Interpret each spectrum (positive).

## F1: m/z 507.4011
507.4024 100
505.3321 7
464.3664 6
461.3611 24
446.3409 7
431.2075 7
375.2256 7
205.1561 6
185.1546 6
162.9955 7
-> Neutral losses: C2H6O to 461.3611. Elutes at 560 s.

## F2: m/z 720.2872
505.0745 11
331.1446 11
325.0854 17 C22H13O3+
313.1405 10
287.1332 11 C10H23O9+
182.0481 21
181.0508 100 C9H9O4+
163.0791 11
155.0696 21 C8H11O3+
137.0581 12
-> Likely formula C35H42O15 ([M+NH4]+, ion C35H46NO15+). A better scan would help confirm this. Elutes at 211 s.
Structure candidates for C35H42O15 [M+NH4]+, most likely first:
- COc1cc(CC2COC(c3ccc(OC4OC(COC(=O)c5cc(OC)c(O)c(OC)c5)C(O)C(O)C4O)c(OC)c3)C2CO)ccc1O 0.08
- COc1cc(C2c3cc(O)c(OC)cc3CC(CO)C2COC2OC(COC(=O)c3cc(OC)c(O)c(OC)c3)C(O)C(O)C2O)ccc1O 0.07
- none of these 0.85

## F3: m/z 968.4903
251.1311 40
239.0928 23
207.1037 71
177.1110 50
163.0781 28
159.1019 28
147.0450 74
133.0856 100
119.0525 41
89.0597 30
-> Small ions: 159.1019 C8H15O3+, 89.0597 C4H9O2+. Elutes at 562 s.

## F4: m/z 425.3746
423.2762 3
325.3295 7
324.3252 42 C21H42NO+
323.3143 28
322.3104 100 C21H40NO+
310.2848 8
309.2785 79 C20H37O2+
141.1267 3
121.1006 4
109.1031 6
-> Likely formula C25H48N2O3 ([M+H]+, ion C25H49N2O3+). A better scan would help confirm this. Elutes at 381 s.
Structure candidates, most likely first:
- CCCCCCCCC=CCCCCCCCC(=O)NCCC[N+](C)(C)CC(=O)[O-] as [M+H]+ 0.28
- CCCCCCCCC=CCCCCCCCC(=O)NCCC[N+](C)(C)CC(=O)O as [M]+ 0.06
- CCCCCCC=CCCCCCCCCCC(=O)NCCC[N+](C)(C)CC(=O)[O-] as [M+H]+ 0.04
- none of these 0.62

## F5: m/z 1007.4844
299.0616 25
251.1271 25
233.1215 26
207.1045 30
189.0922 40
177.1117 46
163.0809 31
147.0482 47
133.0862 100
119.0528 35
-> No confident match or formula. Elutes at 589 s.

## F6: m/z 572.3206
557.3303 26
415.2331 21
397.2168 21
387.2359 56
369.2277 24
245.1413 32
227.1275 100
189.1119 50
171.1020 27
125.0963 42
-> Small ions: 171.1020 C9H15O3+. Elutes at 307 s.

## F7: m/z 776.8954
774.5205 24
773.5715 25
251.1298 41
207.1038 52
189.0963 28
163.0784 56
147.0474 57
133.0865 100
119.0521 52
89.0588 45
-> Small ions: 133.0865 C6H13O3+, 89.0588 C4H9O2+. Elutes at 543 s.

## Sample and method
Organism or sample type: Homo sapiens
Instrument: maXis
Preparation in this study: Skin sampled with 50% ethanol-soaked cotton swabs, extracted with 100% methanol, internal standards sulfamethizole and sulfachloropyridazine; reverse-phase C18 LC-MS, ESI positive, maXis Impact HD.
Clinical group: transplant recipients, chronic illness
Material: hand skin swab
Side: Right
Time: clinic visit
Extract: methanol 100%
Method: reverse phase C18, ESI positive, maXis Impact HD
Treatment: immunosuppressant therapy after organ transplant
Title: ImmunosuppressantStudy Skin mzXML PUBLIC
